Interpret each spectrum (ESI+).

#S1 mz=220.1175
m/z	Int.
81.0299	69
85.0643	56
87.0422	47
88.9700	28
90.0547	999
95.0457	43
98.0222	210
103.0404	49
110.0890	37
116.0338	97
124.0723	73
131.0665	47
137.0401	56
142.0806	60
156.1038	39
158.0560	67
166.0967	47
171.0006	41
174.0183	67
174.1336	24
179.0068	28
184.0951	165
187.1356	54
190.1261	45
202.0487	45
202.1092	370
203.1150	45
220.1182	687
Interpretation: Likely pantothenic acid, CC(C)(CO)C(O)C(=O)NCCC(=O)O (C9H17NO5, [M+H]+). A better scan would help confirm this. (p = 0.81). It comes off at 0.6 min.
Assigned peaks: m/z 220.1182 precursor; m/z 184.0951 C9H14NO3+ (loss of 2 H2O); m/z 116.0338 C4H6NO3+ (piece *C(=O)NCCC(=O)O); m/z 98.0222 C4H4NO2+; m/z 90.0547 C3H8NO2+; m/z 85.0643 C5H9O+
Candidates for C9H17NO5 [M+H]+, with the chance of each: 81% pantothenic acid, CC(C)(CO)C(O)C(=O)NCCC(=O)O; 19% not listed

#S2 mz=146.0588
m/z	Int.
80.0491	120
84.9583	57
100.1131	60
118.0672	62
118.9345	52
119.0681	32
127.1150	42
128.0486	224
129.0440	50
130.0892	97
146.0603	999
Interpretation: The ion is C9H8NO+. A better scan would help confirm this. It comes off at 0.7 min.

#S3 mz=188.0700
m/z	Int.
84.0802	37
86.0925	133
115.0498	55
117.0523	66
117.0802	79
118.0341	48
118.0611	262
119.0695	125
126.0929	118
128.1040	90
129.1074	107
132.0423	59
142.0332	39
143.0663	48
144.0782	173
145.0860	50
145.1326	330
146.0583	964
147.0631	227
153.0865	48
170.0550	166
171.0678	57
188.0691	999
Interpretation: The ion is C11H10NO2+. It comes off at 0.8 min.

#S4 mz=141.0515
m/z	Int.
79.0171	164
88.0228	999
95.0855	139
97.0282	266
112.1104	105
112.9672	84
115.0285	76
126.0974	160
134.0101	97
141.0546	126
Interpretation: Unassigned. It comes off at 0.8 min.

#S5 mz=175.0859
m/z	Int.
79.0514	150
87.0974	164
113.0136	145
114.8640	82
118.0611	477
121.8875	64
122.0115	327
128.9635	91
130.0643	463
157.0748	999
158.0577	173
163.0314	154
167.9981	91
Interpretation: The ion is C10H11N2O+. A better scan would help confirm this. It comes off at 0.8 min.

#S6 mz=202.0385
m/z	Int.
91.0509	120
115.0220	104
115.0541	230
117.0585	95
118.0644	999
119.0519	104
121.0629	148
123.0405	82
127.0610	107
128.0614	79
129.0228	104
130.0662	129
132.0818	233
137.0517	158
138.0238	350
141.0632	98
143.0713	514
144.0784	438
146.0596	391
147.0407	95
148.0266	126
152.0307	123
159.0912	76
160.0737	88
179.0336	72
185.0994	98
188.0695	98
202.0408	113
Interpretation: Unassigned. It comes off at 0.8 min.

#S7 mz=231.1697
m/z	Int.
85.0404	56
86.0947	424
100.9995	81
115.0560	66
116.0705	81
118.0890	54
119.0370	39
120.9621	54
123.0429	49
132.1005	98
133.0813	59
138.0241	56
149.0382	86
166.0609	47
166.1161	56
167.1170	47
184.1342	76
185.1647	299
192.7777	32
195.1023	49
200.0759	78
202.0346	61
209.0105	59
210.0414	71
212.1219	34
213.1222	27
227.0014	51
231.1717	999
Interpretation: Mass differences fit CH2O2 to 185.1647. Low-mass fragments fit 116.0705 C5H10NO2+, 85.0404 C3H5N2O+. It comes off at 0.9 min.

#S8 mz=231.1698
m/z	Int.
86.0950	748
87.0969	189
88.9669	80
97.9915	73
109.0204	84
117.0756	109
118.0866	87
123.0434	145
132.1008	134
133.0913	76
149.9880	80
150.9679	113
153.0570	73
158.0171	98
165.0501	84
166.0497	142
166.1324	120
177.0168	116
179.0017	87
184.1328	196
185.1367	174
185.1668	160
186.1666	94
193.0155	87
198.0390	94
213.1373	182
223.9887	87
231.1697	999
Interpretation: Ion C11H23N2O3+, likely [M+H]+ of C11H22N2O3; structure open. It comes off at 0.9 min.

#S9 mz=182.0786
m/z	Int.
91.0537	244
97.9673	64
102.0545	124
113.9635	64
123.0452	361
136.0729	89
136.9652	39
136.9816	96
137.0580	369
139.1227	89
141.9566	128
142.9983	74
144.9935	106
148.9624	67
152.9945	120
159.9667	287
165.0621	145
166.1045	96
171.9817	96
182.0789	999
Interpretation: Mass differences fit CH2O2 to 136.0729. Low-mass fragments fit 102.0545 C4H8NO2+. It comes off at 0.9 min.

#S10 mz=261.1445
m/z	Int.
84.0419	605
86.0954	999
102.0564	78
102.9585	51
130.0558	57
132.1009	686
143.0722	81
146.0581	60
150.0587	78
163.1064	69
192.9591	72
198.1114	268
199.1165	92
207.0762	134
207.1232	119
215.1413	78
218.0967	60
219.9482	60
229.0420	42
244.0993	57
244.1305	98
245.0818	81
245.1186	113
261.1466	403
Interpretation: Tentatively gamma-Glutamylleucine, CC(C)CC(NC(=O)CCC(N)C(=O)O)C(=O)O or a related isomer (C11H20N2O5, [M+H]+). Likely class: Carboxylic acids and derivatives. A better scan would help confirm this. (p = 0.54). It comes off at 1.0 min.
Assigned peaks: m/z 207.1232 C9H19O5+ (loss of C2H2N2); m/z 198.1114 C10H16NO3+ (loss of CH5NO2); m/z 163.1064 C6H15N2O3+ (loss of C5H6O2); m/z 132.1009 C6H14NO2+; m/z 86.0954 C5H12N+
Candidates for C11H20N2O5 [M+H]+, with the chance of each: 40% gamma-Glutamylleucine, CC(C)CC(NC(=O)CCC(N)C(=O)O)C(=O)O; 25% gamma-Glu-Ile, CCC(C)C(NC(=O)CCC(N)C(=O)O)C(=O)O; 4% 2-[[(4S)-4-amino-4-carboxybutanoyl]amino]hexanoic acid, CCCCC(NC(=O)CCC(N)C(=O)O)C(=O)O; 31% not listed

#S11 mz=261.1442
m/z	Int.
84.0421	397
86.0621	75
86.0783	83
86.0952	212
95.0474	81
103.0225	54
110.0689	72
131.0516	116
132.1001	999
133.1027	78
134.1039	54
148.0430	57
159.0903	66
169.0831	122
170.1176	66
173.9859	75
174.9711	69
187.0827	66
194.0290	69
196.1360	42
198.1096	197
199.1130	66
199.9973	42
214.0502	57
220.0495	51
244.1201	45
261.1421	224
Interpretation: The ion is C11H21N2O5+. It comes off at 1.0 min.

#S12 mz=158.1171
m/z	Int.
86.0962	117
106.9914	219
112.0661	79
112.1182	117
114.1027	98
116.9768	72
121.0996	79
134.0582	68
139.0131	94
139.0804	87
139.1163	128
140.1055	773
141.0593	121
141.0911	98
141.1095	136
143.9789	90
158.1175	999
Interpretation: The ion is C8H16NO2+. It comes off at 1.0 min.

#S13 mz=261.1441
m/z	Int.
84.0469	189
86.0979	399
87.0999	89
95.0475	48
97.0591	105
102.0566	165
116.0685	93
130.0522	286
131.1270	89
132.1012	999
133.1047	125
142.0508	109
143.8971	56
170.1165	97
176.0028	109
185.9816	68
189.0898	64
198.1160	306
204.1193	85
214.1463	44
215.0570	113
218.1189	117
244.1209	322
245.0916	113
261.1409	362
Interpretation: The ion is C11H21N2O5+. A better scan would help confirm this. It comes off at 1.1 min.

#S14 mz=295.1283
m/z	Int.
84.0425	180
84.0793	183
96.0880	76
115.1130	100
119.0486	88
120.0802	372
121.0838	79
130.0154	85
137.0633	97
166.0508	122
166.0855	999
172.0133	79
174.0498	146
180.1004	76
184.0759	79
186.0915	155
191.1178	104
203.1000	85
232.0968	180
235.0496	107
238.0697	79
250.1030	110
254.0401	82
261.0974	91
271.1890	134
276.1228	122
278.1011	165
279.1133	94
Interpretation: Mass differences fit NH3 to 278.1011, C5H7NO3 to 166.0855. Ranked ion formulas (unconfirmed): C14H19N2O5+ (score 0.86, explains 61%). If right, neutral C14H18N2O5, [M+H]+. If C14H19N2O5+: fragment formulas: 278.1011 C14H16NO5+, 238.0697 C11H12NO5+, 232.0968 C13H14NO3+, 191.1178 C11H15N2O+, 186.0915 C12H12NO+, 184.0759 C12H10NO+, 180.1004 C10H14NO2+, 166.0855 C9H12NO2+, 120.0802 C8H10N+, 119.0486 C8H7O+, 84.0793 C5H10N+. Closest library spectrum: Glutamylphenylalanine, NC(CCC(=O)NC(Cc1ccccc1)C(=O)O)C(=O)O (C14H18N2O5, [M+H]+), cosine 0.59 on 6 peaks; too weak to name it. It comes off at 1.3 min.

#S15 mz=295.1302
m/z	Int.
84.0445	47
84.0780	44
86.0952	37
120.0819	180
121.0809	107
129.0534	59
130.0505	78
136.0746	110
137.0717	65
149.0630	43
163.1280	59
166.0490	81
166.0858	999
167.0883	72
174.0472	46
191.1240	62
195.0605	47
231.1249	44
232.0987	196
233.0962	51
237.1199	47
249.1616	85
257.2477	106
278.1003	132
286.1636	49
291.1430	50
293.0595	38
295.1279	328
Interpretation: Tentatively Glutamylphenylalanine, NC(CCC(=O)NC(Cc1ccccc1)C(=O)O)C(=O)O (C14H18N2O5, [M+H]+). Likely class: Carboxylic acids and derivatives. (p = 0.56). It comes off at 1.3 min.
Assigned peaks: m/z 295.1279 precursor; m/z 278.1003 C14H16NO5+ (loss of NH3); m/z 166.0858 C9H12NO2+; m/z 166.0490 C8H8NO3+; m/z 136.0746 C8H10NO+; m/z 129.0534 C6H9O3+; m/z 84.0445 C4H6NO+
Candidates for C14H18N2O5 [M+H]+, with the chance of each: 56% Glutamylphenylalanine, NC(CCC(=O)NC(Cc1ccccc1)C(=O)O)C(=O)O; 44% not listed

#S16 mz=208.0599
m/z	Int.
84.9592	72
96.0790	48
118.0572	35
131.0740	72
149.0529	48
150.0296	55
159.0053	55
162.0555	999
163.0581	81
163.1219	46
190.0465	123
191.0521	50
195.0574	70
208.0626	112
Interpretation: The ion is C10H10NO4+. A better scan would help confirm this. It comes off at 1.4 min.

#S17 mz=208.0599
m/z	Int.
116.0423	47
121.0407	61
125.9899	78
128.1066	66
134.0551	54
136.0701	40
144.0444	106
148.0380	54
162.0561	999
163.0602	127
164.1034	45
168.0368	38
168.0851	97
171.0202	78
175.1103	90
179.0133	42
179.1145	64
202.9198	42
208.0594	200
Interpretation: The ion is C10H10NO4+. A better scan would help confirm this. It comes off at 1.4 min.

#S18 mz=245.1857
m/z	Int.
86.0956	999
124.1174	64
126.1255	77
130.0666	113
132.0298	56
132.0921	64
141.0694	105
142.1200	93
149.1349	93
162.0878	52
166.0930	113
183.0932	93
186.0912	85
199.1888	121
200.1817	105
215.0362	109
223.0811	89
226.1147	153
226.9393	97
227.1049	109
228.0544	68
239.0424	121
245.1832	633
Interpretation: The ion is C12H25N2O3+. A better scan would help confirm this. It comes off at 1.7 min.

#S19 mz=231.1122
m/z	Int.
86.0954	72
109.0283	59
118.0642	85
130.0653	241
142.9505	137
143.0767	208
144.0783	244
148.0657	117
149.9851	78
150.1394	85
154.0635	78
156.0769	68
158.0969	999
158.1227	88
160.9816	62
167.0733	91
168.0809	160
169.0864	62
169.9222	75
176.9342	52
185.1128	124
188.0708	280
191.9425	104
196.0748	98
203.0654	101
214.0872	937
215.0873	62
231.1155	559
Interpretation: Low-mass fragments fit 158.0969 C11H12N+, 130.0653 C9H8N+, 118.0642 C8H8N+. It comes off at 1.7 min.

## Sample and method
Source: Homo sapiens
Acquired on: maXis
Clinical group: healthy
Method: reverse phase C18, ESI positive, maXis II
Extract: methanol-water (1:1)
Material: feces
Study: twin study
MassIVE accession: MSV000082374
